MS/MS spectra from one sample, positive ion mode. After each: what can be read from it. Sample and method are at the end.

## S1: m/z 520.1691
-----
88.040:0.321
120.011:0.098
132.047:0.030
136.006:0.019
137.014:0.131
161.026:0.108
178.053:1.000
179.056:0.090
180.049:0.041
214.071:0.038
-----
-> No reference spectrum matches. Tentative formulas, best first: C18H34NO14S+ (100% of fragment height). Fragments with one fitting formula: 88.040 C3H6NO2+. Observed at 0.3 min.

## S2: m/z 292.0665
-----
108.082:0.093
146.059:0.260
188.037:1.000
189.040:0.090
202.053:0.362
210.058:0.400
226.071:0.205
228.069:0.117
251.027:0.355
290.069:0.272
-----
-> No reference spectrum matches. Tentative formulas, best first: C11H18NO4S2+ (90% of fragment height). Fragments with one fitting formula: 108.082 C7H10N+. Observed at 0.3 min.

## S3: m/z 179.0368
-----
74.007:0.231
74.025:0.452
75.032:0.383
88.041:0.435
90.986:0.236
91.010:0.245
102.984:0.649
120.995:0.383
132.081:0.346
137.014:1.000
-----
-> Probably not a sample metabolite as such: calcium adduct ion, CaC8H11O2+. Observed at 0.4 min.

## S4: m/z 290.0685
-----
138.054:0.144 "C7H8NO2+ loss of C4H8O4S"
140.039:0.167 "C3H10NO3S+ loss of C8H6O3"
188.037:0.242 "C7H10NO3S+ loss of C4H6O3"
202.053:0.170 "C8H12NO3S+ loss of C3H4O3"
210.059:0.233 "C10H12NO2S+ loss of CH4O4"
214.069:0.255 "C9H12NO5+ loss of C2H4OS"
226.069:0.640 "C10H12NO5+ loss of CH4OS"
244.064:0.298 "C10H14NO4S+ loss of CH2O2"
260.057:0.150 "C10H14NO5S+ loss of CH2O"
290.069:1.000 "precursor"
-----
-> Tentative composition C11H16NO6S+. Observed at 0.4 min.

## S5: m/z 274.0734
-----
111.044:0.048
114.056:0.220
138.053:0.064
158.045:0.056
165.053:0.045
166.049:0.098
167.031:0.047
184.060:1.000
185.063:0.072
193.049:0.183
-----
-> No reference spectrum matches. Tentative formulas, best first: C11H16NO5S+ (93% of fragment height). Fragments with one fitting formula: 114.056 C5H8NO2+. Observed at 0.6 min.

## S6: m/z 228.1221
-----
88.040:0.177 "C3H6NO2+ loss of C8H12O2"
95.084:0.075 "C7H11+ loss of C4H7NO4"
105.070:0.290 "C8H9+ loss of C3H9NO4"
108.043:0.031
122.096:0.238 "C8H12N+ loss of C3H6O4"
125.061:0.065 "C7H9O2+ loss of C4H9NO2"
140.071:0.040 "C7H10NO2+ loss of C4H8O2"
168.101:1.000 "C9H14NO2+ loss of C2H4O2"
169.105:0.097
228.123:0.170 "precursor"
-----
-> Tentative composition C11H18NO4+. Observed at 0.8 min.

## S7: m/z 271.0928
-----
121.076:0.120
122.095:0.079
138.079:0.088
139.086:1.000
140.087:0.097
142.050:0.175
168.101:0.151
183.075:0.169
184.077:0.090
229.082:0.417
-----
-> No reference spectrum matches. Tentative formulas, best first: C11H15N2O6+ (72% of fragment height). Precursor loses C2H2O to 229.082, C5H7NO3 to 142.050. Observed at 0.8 min.

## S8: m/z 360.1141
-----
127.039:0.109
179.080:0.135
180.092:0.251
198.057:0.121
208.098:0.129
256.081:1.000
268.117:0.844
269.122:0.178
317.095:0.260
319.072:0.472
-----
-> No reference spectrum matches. Tentative formulas, best first: C15H22NO7S+ (97% of fragment height). Observed at 0.9 min.

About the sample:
Source given for the study: food metagenome
Instrument: maXis
Sample metadata: setting: solid material, frozen; method: C18 reverse phase UHPLC, ESI positive, Bruker maXis impact HD; material: Green_garlic_tops; food category: food_source_plant; extract: ethanol-water (19:1)
Dataset: GFOP - Food - Beverage - Data set 1
Keywords: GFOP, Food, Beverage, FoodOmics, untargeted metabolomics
